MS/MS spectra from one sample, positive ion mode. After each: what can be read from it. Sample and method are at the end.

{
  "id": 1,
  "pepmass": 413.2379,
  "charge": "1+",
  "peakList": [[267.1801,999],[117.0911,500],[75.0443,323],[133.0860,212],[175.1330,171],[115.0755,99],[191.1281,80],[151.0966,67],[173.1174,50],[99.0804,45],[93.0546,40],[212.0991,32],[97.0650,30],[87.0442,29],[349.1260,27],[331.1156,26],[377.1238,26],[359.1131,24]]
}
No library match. No confident formula. Small ions: 151.0966 C6H15O4+, 133.0860 C6H13O3+, 117.0911 C6H13O2+, 115.0755 C6H11O2+, 75.0443 C3H7O2+. RT = 243 s

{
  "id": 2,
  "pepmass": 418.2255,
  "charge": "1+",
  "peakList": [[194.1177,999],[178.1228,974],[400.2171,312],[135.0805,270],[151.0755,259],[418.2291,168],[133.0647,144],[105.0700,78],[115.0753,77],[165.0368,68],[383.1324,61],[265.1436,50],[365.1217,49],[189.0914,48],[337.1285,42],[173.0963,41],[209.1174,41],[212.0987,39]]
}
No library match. No confident formula. Small ions: 135.0805 C9H11O+, 115.0753 C6H11O2+, 105.0700 C8H9+. RT = 244 s

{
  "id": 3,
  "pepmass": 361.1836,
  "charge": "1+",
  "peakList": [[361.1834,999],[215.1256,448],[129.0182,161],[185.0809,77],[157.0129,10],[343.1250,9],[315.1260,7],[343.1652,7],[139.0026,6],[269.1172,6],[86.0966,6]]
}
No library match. No confident formula. RT = 249 s

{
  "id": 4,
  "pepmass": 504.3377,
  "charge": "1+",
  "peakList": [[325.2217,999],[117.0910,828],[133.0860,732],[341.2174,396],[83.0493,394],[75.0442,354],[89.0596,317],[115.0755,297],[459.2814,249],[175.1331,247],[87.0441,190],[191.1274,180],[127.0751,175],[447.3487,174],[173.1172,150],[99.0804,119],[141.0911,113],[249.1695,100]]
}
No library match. No confident formula. Small ions: 133.0860 C6H13O3+, 117.0910 C6H13O2+, 89.0596 C4H9O2+, 83.0493 C5H7O+, 75.0442 C3H7O2+. RT = 249 s

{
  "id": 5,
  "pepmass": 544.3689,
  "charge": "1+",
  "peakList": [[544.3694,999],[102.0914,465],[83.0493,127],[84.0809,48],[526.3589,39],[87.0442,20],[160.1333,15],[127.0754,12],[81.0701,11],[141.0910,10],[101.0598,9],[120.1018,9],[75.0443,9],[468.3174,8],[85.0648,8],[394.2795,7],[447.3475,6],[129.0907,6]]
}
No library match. No confident formula. Small ions: 102.0914 C5H12NO+, 84.0809 C5H10N+, 83.0493 C5H7O+. RT = 250 s

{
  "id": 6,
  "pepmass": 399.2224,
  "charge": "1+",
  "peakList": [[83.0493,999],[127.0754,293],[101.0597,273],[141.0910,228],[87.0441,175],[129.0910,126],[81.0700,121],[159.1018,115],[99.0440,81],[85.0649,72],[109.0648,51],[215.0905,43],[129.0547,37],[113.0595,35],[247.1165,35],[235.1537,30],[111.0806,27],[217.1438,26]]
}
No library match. No confident formula. Small ions: 141.0910 C8H13O2+, 127.0754 C7H11O2+, 101.0597 C5H9O2+, 87.0441 C4H7O2+, 83.0493 C5H7O+. RT = 251 s

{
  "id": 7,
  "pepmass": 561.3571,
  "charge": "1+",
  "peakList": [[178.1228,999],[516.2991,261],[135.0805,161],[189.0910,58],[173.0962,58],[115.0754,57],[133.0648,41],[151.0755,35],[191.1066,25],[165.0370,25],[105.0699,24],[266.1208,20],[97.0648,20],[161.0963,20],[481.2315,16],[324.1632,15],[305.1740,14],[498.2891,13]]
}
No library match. No confident formula. Small ions: 135.0805 C9H11O+, 115.0754 C6H11O2+. RT = 251 s

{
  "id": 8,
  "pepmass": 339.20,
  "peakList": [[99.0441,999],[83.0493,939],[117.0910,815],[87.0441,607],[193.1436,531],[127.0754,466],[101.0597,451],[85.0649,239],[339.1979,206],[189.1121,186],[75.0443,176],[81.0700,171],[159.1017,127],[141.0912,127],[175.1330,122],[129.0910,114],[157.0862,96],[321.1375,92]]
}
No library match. No confident formula. Small ions: 127.0754 C7H11O2+, 117.0910 C6H13O2+, 99.0441 C5H7O2+, 87.0441 C4H7O2+, 83.0493 C5H7O+. RT = 252 s

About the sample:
Source given for the study: environmental samples
Instrument: Q Exactive
Preparation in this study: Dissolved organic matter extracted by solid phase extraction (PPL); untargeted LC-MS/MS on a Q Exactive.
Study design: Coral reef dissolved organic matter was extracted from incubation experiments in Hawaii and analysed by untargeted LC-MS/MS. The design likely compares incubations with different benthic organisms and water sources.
Setting: coral reef incubation experiment
Material: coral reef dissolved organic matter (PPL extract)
Extract: solid phase extraction PPL
Title: Coral reef DOM - REACTOME Hawaii 2017
